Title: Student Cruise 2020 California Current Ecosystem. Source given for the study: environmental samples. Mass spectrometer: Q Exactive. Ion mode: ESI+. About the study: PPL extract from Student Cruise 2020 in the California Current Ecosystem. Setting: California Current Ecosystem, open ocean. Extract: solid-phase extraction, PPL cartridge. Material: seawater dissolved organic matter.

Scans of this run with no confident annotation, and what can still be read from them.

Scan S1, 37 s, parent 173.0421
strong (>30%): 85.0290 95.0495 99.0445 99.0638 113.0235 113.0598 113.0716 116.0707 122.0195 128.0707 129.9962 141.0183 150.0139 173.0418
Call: Unassigned.

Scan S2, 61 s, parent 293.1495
strong (>30%): 293.1513 [C15H21N2O4+ precursor]
medium (5-30%): 116.0708 [C5H10NO2+] 176.1067 [C11H14NO+] 249.1227 275.1029 275.1390 [C15H19N2O3+]
weak (<5%): 126.0547 [C6H8NO2+] 127.0392 [C6H7O3+] 200.0918 [C9H14NO4+] 231.1131 [C13H15N2O2+] 247.1092 [C13H15N2O3+] 247.1433 249.1602 [C14H21N2O2+] 261.1229 [C14H17N2O3+]
Call: Best ion formula, uncertain: C15H21N2O4+. Estimated probability 0.65.

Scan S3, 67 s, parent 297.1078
strong (>30%): 279.0980 [C13H15N2O5+] 279.1339 297.1086 [C13H17N2O6+ precursor]
medium (5-30%): 122.0717 191.0704 [C11H11O3+] 207.1134 [C11H15N2O2+] 233.0925 [C12H13N2O3+] 235.1083 [C12H15N2O3+] 251.1036 [C12H15N2O4+] 252.0870 [C12H14NO5+] 261.0886 [C13H13N2O4+] 261.1252 265.0829 [C12H13N2O5+] 280.1189
Call: C13H17N2O6+; most likely C13H16N2O6 as [M+H]+. No structure assigned. Estimated probability 0.84.

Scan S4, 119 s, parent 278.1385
strong (>30%): 278.1398 [C15H20NO4+ precursor]
medium (5-30%): 260.1272
weak (<5%): 110.0601 [C6H8NO+] 111.0443 [C6H7O2+] 125.0599 [C7H9O2+] 126.0554 [C6H8NO2+] 126.0911 [C7H12NO+] 128.0707 [C6H10NO2+] 218.1172 [C13H16NO2+] 228.1226 [C11H18NO4+] 232.0959 234.1492 [C14H20NO2+] 246.1328 260.0890
Call: Best ion formula, uncertain: C15H20NO4+. Estimated probability 0.90.

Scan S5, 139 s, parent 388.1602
strong (>30%): 243.1020 [C15H15O3+] 261.0758 [C14H13O5+] 289.0713 [C15H13O6+] 289.1076 [C16H17O5+] 307.0816 [C15H15O7+] 307.1179 [C16H19O6+] 317.1025 [C17H17O6+] 325.0925 [C15H17O8+] 335.0760 335.1132 [C17H19O7+] 353.0865 353.1240 [C17H21O8+] 371.0902 371.1389
Call: C17H26NO9+; most likely C17H22O9 as [M+NH4]+. No structure assigned. Estimated probability 0.98.

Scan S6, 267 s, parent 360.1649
strong (>30%): 219.1017 [C13H15O3+] 261.1128 [C15H17O4+] 265.1073 [C14H17O5+] 279.1230 [C15H19O5+] 297.1336 [C15H21O6+] 307.1180 [C16H19O6+] 325.1276 343.1365
medium (5-30%): 205.0861 233.1170 [C14H17O3+] 247.0967 [C14H15O4+] 289.1077 [C16H17O5+] 293.1024 [C15H17O6+] 311.1131 [C15H19O7+]
Call: C16H26NO8+; most likely C16H22O8 as [M+NH4]+. No structure assigned. Estimated probability 0.99.

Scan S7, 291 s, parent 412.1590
strong (>30%): 271.1330 [C17H19O3+] 313.1434 331.1172 [C18H19O6+] 331.1544 349.1278 [C18H21O7+] 349.1652 359.1115 359.1491 377.1218 377.1606 395.1333 [C19H23O9+] 395.1711
medium (5-30%): 317.1387 [C18H21O5+] 341.1386
Call: C19H26NO9+; most likely C19H22O9 as [M+NH4]+. No structure assigned. Estimated probability 0.89.

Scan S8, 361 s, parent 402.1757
strong (>30%): 219.1017 [C13H15O3+] 247.0965 275.0924 [C15H15O5+] 289.1082 [C16H17O5+] 307.1185 [C16H19O6+] 321.1342 [C17H21O6+] 321.1710 325.1290 [C16H21O7+] 335.1131 [C17H19O7+] 339.1448 [C17H23O7+] 349.1658 353.1237 [C17H21O8+] 367.1388 [C18H23O8+] 367.1768
Call: C18H28NO9+; most likely C18H24O9 as [M+NH4]+. No structure assigned. Estimated probability 0.97.

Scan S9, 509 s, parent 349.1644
strong (>30%): 145.1011 [C11H13+] 183.1166 [C14H15+] 211.1123 [C15H15O+] 215.1062 [C14H15O2+] 225.1276 [C16H17O+] 229.1224 [C15H17O2+] 243.1378 [C16H19O2+] 271.1333 [C17H19O3+] 271.1696 [C18H23O2+] 289.1432 [C17H21O4+] 313.1800 317.1391 [C18H21O5+] 331.1904 349.1633 [C19H25O6+ precursor]
Call: Ion formula C19H25O6+; adduct and structure open. Estimated probability 1.00.

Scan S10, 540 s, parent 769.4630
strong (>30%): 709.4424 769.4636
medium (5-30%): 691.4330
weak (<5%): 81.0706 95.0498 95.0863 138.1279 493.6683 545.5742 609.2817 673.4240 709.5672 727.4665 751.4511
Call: Losses from the precursor: C2H4O2 to 709.4424. Low-mass fragments fit 95.0863 C7H11+.

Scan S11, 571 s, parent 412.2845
strong (>30%): 112.0760 [C6H10NO+] 119.0858 [C9H11+] 183.1856 349.3216 367.3319
medium (5-30%): 93.0704 [C7H9+] 96.0812 [C6H10N+] 107.0858 [C8H11+] 285.1491 [C18H21O3+] 317.1758 345.1692 363.1806 377.1962 394.2748 [C26H36NO2+]
Call: Best ion formula, uncertain: C26H38NO3+. A better scan would help confirm this. Estimated probability 0.71.

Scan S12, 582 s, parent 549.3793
strong (>30%): 89.0602 133.0860 135.1170
medium (5-30%): 81.0706 93.0702 95.0860 105.0703 107.0859 109.1015 119.0860 121.1012 171.1167 177.1118 286.2460
Call: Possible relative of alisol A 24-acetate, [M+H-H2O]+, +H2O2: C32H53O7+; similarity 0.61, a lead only. Candidate ion formulas, none certain: C32H53O7+ 0.61. If right, neutral C32H52O7, [M+H]+. Under C32H53O7+: fragment formulas: 171.1167 C13H15+, 135.1170 C10H15+, 121.1012 C9H13+, 119.0860 C9H11+, 109.1015 C8H13+, 107.0859 C8H11+, 105.0703 C8H9+, 95.0860 C7H11+, 93.0702 C7H9+, 81.0706 C6H9+.

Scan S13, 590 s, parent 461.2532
strong (>30%): 107.0859 [C8H11+] 119.0855 [C9H11+] 121.1012 [C9H13+] 251.0468 321.1237 391.2052
medium (5-30%): 93.0703 [C7H9+] 109.0652 [C7H9O+] 109.1017 [C8H13+] 123.0807 [C8H11O+] 133.1014 [C10H13+] 135.0803 [C9H11O+] 149.0964 [C10H13O+] 429.1892
Call: Ion formula C26H37O7+; adduct and structure open. Estimated probability 0.98.

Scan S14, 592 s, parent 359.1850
strong (>30%): 299.1642 [C19H23O3+] 310.1284 359.1843 [C21H27O5+ precursor]
medium (5-30%): 107.0857 [C8H11+] 109.0650 [C7H9O+] 225.1268 239.1435 [C17H19O+] 253.1220 [C17H17O2+] 267.1385 [C18H19O2+] 267.1740 [C19H23O+] 281.1535 [C19H21O2+] 327.1599 [C20H23O4+] 341.1745 [C21H25O4+] 341.2111
Call: Ion formula C21H27O5+; adduct and structure open. Estimated probability 1.00.

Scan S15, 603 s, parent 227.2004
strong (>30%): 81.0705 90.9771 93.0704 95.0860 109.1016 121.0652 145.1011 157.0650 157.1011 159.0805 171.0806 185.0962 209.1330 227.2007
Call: Ion formula C14H27O2+; adduct and structure open.

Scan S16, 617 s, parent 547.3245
strong (>30%): 547.3311 [C31H47O8+ precursor]
medium (5-30%): 81.0705 [C6H9+] 93.0702 [C7H9+] 95.0863 [C7H11+] 105.0705 [C8H9+] 107.0863 [C8H11+] 109.0652 [C7H9O+] 109.1017 [C8H13+] 119.0860 [C9H11+] 121.1017 [C9H13+] 123.0805 [C8H11O+] 133.1013 [C10H13+] 135.0807 [C9H11O+] 159.1169 [C12H15+]
Call: Best ion formula, uncertain: C31H47O8+. Estimated probability 0.54.

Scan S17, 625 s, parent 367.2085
strong (>30%): 81.0704 [C6H9+] 91.0547 [C7H7+] 95.0862 [C7H11+] 107.0859 [C8H11+] 109.1015 [C8H13+] 119.0855 [C9H11+] 121.1013 [C9H13+] 133.1015 [C10H13+] 145.1013 [C11H13+] 149.0961 [C10H13O+] 157.1014 [C12H13+] 171.1169 [C13H15+] 211.1118 [C15H15O+] 335.1633
Call: Best ion formula, uncertain: C18H32NaO6+. Another ion of the same compound would help confirm this. Estimated probability 0.70.

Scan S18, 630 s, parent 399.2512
strong (>30%): 81.0706 [C6H9+] 95.0861 [C7H11+] 107.0858 [C8H11+] 109.1017 [C8H13+] 119.0860 [C9H11+] 121.1017 [C9H13+] 173.0973 199.0729 [C6H16O5P+] 299.1620 [C12H28O6P+] 358.1500 367.1907
medium (5-30%): 83.0861 [C6H11+] 145.1014 [C11H13+] 183.1175 [C14H15+]
Call: Ion formula C18H40O7P+; adduct and structure open. A better scan would help confirm this. Estimated probability 0.91.

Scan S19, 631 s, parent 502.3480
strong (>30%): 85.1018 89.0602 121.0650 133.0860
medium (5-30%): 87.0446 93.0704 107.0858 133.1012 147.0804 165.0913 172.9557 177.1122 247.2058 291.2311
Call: Candidate ion formulas, none certain: C25H48N3O7+ 0.10. Low-mass fragments fit 133.1012 C10H13+, 133.0860 C6H13O3+, 121.0650 C8H9O+, 107.0858 C8H11+, 93.0704 C7H9+, 89.0602 C4H9O2+, 87.0446 C4H7O2+, 85.1018 C6H13+.

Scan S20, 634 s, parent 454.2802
strong (>30%): 85.1017 [C6H13+] 89.0603 133.0863
medium (5-30%): 81.0707 [C6H9+] 93.0704 [C7H9+] 95.0862 [C7H11+] 105.0701 [C8H9+] 107.0860 [C8H11+] 109.1017 [C8H13+] 119.0860 [C9H11+] 133.1015 [C10H13+] 145.1014 [C11H13+] 239.1483 283.1746
Call: C24H40NO7+; most likely C24H36O7 as [M+NH4]+. No structure assigned. Estimated probability 0.80.

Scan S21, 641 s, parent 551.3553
strong (>30%): 551.3591 [C29H52NaO8+ precursor]
medium (5-30%): 105.0703 [C8H9+]
weak (<5%): 81.0707 [C6H9+] 89.0605 91.0548 [C7H7+] 95.0861 [C7H11+] 107.0863 [C8H11+] 109.1018 [C8H13+] 119.0862 [C9H11+] 121.1018 [C9H13+] 123.0810 [C8H11O+] 133.1016 [C10H13+] 135.1175 [C10H15+] 165.0919 [C10H13O2+]
Call: C29H52NaO8+; most likely C29H52O8 as [M+Na]+. No structure assigned. Another ion of the same compound would help confirm this. Estimated probability 0.84.

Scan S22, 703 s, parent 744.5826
strong (>30%): 89.0602 [C4H9O2+] 133.0861 [C6H13O3+]
medium (5-30%): 85.1017 [C6H13+] 87.0447 [C4H7O2+] 97.1015 [C7H13+] 117.0913 [C6H13O2+] 177.1126 [C8H17O4+] 313.3102 [C20H41O2+] 744.5847 [C38H82NO12+ precursor]
weak (<5%): 83.0862 107.0709 221.2427 315.1631 541.2242
Call: [M+NH4]+ of C38H78O12; a weak lead is CCCCCCCCCCCCCCCCOCCOCCOCCOCCOCCOCCOCCOCCOCCOCCOCCO or something close to it. Estimated probability 0.52.

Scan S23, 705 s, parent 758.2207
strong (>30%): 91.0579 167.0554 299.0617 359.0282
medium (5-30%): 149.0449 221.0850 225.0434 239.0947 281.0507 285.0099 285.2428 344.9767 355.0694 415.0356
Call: Low-mass fragments fit 149.0449 C5H9O5+.

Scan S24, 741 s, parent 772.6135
strong (>30%): 89.0602 [C4H9O2+] 133.0860 [C6H13O3+]
medium (5-30%): 83.0862 [C6H11+] 85.1018 [C6H13+] 87.0447 [C4H7O2+] 97.1015 [C7H13+] 117.0913 [C6H13O2+] 177.1121 [C8H17O4+]
weak (<5%): 91.9511 104.1073 111.1170 131.0703 [C6H11O3+] 175.0979 341.3422
Call: Likely CCCCCCCCCCCCCCCCCCOCCOCCOCCOCCOCCOCCOCCOCCOCCOCCOCCO or a close isomer (C40H82O12, [M+NH4]+). Likely class: Organooxygen compounds. Estimated probability 0.71.
Ranked candidates for C40H82O12 [M+NH4]+: CCCCCCCCCCCCCCCCCCOCCOCCOCCOCCOCCOCCOCCOCCOCCOCCOCCO: 0.71; none of these: 0.29
